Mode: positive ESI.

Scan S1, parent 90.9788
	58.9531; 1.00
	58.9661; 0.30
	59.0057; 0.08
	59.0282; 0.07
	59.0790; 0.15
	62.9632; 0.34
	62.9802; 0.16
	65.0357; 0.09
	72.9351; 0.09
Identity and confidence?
Reads as inorganic or metal-containing ion. (p = 0.80). Elutes at 7.0 min.

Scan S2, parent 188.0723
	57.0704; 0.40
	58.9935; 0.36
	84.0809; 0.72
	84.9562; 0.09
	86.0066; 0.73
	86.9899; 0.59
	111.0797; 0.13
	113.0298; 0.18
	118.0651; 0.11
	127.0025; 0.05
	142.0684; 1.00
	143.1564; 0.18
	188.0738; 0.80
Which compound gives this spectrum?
Likely formula C8H13NO2S ([M+H]+, ion C8H14NO2S+). Class: Carboxylic acids and derivatives. (p = 0.88). Elutes at 7.3 min.
Ranked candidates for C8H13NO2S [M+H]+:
2-butan-2-yl-4,5-dihydro-1,3-thiazole-4-carboxylic acid, CCC(C)C1=NC(C(=O)O)CS1, p=0.34
CCCCC1=NC(C(=O)O)CS1 (in silico), p=0.11
other, p=0.55
Peak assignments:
m/z 57.0704 C4H9+ loss of C4H5NO2S
m/z 84.0809 C5H10N+ loss of C3H4O2S
m/z 86.0066 C3H4NS+ loss of C5H10O2
m/z 86.9899 C3H3OS+ loss of C5H11NO
m/z 111.0797 C7H11O+ loss of CH3NOS
m/z 118.0651 C8H8N+ loss of H6O2S
m/z 142.0684 C7H12NS+ loss of CH2O2
m/z 188.0738 C8H14NO2S+ precursor

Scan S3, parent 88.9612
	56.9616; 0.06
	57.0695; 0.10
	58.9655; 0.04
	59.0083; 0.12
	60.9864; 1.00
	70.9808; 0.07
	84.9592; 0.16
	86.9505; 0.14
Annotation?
Reads as inorganic or metal-containing ion. (p = 0.80). Elutes at 6.9 min.

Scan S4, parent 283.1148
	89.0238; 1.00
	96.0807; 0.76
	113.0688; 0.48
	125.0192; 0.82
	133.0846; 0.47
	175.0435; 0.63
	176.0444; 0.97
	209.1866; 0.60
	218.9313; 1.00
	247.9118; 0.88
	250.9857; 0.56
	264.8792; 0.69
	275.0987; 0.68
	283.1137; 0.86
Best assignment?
Not annotated. Elutes at 6.9 min.

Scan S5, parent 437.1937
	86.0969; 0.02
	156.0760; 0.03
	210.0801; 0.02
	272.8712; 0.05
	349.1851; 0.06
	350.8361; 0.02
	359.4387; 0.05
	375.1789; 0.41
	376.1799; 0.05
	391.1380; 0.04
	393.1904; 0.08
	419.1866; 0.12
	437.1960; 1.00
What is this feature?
Tentative composition C27H25N4O2+. A better scan would help confirm this. Elutes at 7.0 min.

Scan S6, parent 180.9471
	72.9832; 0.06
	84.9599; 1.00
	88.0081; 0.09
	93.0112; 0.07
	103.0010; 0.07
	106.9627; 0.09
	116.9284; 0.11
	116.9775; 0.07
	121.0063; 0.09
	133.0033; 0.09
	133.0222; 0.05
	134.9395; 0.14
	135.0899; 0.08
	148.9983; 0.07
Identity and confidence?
Reads as inorganic or metal-containing ion. (p = 0.80). Elutes at 7.5 min.

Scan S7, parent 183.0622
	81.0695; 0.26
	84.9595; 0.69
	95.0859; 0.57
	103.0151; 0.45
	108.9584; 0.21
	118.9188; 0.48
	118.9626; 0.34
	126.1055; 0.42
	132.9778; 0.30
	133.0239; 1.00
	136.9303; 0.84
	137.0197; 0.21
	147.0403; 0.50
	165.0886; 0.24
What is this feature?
Tentative composition C7H12NaO4+. Much of the strong signal is not assigned to this ion. Elutes at 7.2 min.

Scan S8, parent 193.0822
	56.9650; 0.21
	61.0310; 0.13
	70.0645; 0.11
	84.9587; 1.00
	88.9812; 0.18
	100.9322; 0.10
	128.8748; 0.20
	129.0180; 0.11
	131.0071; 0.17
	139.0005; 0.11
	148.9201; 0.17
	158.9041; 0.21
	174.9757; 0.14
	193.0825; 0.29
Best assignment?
No annotation. Elutes at 7.0 min.

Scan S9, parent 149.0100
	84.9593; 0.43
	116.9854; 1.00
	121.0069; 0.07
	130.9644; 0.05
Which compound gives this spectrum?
Reads as inorganic or metal-containing ion. (p = 0.80). Elutes at 6.8 min.

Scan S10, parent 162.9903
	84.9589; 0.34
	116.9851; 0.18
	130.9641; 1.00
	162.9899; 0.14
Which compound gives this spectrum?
Reads as inorganic or metal-containing ion. (p = 0.80). Elutes at 6.8 min.

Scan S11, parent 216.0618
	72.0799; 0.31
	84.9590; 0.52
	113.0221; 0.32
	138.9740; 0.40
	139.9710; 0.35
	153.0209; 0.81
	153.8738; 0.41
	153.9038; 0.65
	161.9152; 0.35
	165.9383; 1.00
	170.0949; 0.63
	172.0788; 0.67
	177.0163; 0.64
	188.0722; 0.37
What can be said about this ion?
Ion formula C10H11NNaO3+; adduct and structure open. Another ion of the same compound would help confirm this. Much of the strong signal is not assigned to this ion. Elutes at 7.1 min.

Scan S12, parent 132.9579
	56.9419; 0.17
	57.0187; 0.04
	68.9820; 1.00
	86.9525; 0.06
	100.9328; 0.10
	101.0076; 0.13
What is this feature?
Reads as inorganic or metal-containing ion. (p = 0.80). Elutes at 7.0 min.

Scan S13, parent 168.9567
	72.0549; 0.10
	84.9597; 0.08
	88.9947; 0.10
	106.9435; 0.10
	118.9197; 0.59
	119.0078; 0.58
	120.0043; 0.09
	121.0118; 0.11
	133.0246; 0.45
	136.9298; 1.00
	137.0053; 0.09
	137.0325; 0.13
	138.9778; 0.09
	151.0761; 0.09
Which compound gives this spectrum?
Reads as inorganic or metal-containing ion. (p = 0.80). Elutes at 6.9 min.

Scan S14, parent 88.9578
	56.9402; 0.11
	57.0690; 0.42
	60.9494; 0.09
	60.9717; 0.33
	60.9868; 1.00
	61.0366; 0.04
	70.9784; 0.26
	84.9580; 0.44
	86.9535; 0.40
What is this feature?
Reads as inorganic or metal-containing ion. (p = 0.80). Elutes at 7.1 min.

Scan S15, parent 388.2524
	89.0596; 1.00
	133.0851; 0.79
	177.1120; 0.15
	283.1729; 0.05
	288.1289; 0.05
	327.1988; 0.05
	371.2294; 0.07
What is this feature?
[M+NH4]+ of C16H34O9, probably Octaethylene glycol, OCCOCCOCCOCCOCCOCCOCCOCCO. Class: Organooxygen compounds. (p = 0.88). Elutes at 7.5 min.
Ranked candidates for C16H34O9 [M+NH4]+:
Octaethylene glycol, OCCOCCOCCOCCOCCOCCOCCOCCO, p=0.88
other, p=0.12
Peak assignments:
m/z 89.0596 C4H9O2+ (piece *CCOCCO)
m/z 133.0851 C6H13O3+ (piece *CCOCCOCCO)
m/z 177.1120 C8H17O4+ (piece *CCOCCOCCOCCO)
m/z 283.1729 C12H27O7+ (piece *OCCOCCOCCOCCOCCOCCO)
m/z 288.1289 C9H22NO9+ loss of C7H16
m/z 327.1988 C14H31O8+ (piece *OCCOCCOCCOCCOCCOCCOCCO)

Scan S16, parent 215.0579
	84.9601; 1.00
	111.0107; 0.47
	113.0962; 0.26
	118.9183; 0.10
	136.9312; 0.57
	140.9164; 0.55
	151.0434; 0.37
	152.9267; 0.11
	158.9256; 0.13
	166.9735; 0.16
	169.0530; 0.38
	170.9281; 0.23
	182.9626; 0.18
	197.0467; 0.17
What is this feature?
Neutral losses: H2O to 197.0467, CH2O2 to 169.0530. Elutes at 7.5 min.

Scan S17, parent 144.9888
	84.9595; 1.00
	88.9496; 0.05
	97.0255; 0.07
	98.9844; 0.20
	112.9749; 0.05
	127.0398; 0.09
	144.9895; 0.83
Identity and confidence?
Reads as inorganic or metal-containing ion. (p = 0.80). Elutes at 7.3 min.

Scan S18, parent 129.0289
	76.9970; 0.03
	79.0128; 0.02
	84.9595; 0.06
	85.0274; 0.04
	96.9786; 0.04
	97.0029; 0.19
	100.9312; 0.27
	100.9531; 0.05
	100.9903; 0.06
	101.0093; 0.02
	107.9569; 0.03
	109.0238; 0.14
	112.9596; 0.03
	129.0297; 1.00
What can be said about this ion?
Neutral losses: HF to 109.0238, CH4O to 97.0029. Elutes at 7.4 min.

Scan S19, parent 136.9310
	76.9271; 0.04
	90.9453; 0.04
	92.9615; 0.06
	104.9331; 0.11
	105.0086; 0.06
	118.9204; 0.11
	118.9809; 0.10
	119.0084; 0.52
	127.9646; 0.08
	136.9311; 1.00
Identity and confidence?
Reads as inorganic or metal-containing ion. A better scan would help confirm this. (p = 0.71). Elutes at 7.4 min.

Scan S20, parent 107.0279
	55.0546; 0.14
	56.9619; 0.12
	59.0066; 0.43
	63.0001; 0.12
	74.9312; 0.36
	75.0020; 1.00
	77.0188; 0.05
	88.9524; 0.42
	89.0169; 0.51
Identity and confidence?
Neutral losses: H2O to 89.0169, CH4O to 75.0020. Elutes at 7.4 min.

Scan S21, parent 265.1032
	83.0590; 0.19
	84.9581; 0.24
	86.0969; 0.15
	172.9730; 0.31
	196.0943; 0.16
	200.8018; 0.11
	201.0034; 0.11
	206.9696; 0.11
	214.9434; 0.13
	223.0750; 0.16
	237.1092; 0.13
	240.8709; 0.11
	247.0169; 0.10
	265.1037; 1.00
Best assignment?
Neutral losses: CO to 237.1092. Elutes at 7.2 min.

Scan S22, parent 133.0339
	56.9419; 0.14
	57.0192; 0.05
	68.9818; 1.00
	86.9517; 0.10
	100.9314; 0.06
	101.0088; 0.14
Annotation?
Probably not a sample metabolite as such: magnesium adduct ion, MgC3H9O4+. (p = 0.74). Elutes at 7.1 min.

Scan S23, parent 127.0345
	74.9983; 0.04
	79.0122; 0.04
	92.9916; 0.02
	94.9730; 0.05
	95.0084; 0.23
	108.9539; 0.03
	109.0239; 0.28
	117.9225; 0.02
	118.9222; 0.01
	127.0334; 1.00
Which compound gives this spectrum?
Neutral losses: H2O to 109.0239, CH4O to 95.0084. Elutes at 6.8 min.

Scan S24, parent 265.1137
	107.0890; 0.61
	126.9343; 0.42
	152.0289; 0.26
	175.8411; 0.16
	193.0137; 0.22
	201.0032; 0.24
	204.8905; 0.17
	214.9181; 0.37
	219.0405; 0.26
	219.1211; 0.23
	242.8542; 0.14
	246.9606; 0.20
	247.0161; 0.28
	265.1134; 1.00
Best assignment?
Ion formula C11H18N2NaO4+; adduct and structure open. Another ion of the same compound would help confirm this. Much of the strong signal is not assigned to this ion. Elutes at 7.2 min.

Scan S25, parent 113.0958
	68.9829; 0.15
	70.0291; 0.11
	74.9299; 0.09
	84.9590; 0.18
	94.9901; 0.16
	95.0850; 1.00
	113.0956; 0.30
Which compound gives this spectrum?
Likely formula C7H12O ([M+H]+, ion C7H13O+). (p = 0.85). Elutes at 7.4 min.
Ranked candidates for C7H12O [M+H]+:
2-methylcyclohexanone, CC1CCCCC1=O, p=0.44
4-methylcyclohexanone, CC1CCC(=O)CC1, p=0.12
5-Methyl-5-hexen-2-one, C=C(C)CCC(C)=O, p=0.05
3-methylcyclohexanone, CC1CCCC(=O)C1, p=0.03
5-Hepten-2-one, CC=CCCC(C)=O, p=0.03
other, p=0.33
Peak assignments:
m/z 95.0850 C7H11+ loss of H2O
m/z 113.0956 C7H13O+ precursor

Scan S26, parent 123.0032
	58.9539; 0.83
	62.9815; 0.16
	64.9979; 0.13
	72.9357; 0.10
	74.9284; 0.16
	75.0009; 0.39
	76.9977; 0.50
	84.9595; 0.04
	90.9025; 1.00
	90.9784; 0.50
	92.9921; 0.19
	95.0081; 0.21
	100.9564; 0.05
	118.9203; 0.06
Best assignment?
Neutral losses: CO to 95.0081, CH2O to 92.9921, CH2O2 to 76.9977, CH4S to 75.0009. Elutes at 7.2 min.

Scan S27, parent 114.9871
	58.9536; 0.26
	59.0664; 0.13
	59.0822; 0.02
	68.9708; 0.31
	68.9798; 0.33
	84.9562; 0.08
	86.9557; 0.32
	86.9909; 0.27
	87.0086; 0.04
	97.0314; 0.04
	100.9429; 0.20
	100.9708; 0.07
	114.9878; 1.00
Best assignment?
Reads as inorganic or metal-containing ion. A better scan would help confirm this. (p = 0.58). Elutes at 7.0 min.

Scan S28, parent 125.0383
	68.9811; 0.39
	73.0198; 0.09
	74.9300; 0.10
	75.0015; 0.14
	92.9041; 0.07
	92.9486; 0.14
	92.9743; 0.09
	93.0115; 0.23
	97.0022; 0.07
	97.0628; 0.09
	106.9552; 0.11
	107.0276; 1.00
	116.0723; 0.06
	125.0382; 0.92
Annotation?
Probably not a sample metabolite as such: aluminium adduct ion, AlC2H10O4+. (p = 0.79). Elutes at 7.1 min.

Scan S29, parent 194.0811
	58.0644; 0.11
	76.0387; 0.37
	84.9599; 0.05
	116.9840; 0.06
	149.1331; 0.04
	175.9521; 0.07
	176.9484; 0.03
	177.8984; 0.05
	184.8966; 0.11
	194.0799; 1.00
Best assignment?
Likely formula C10H11NO3 ([M+H]+, ion C10H12NO3+). (p = 0.70). Elutes at 7.2 min.
Ranked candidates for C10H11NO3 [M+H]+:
Phenylacetylglycine, O=C(O)CNC(=O)Cc1ccccc1, p=0.23
other, p=0.77
Peak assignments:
m/z 58.0644 C3H8N+ loss of C7H4O3
m/z 76.0387 C2H6NO2+ loss of C8H6O
m/z 194.0799 C10H12NO3+ precursor

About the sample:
Sample origin: Mus musculus
Instrument: 6545 Q-TOF LC/MS
Extract: chloroform-methanol-water (1:3:1)
Treatment: no ARDS, untreated
Latitude and longitude as deposited: 40.00 N, 83.02 W
Health: healthy
Material: bronchoalveolar lavage fluid
Title: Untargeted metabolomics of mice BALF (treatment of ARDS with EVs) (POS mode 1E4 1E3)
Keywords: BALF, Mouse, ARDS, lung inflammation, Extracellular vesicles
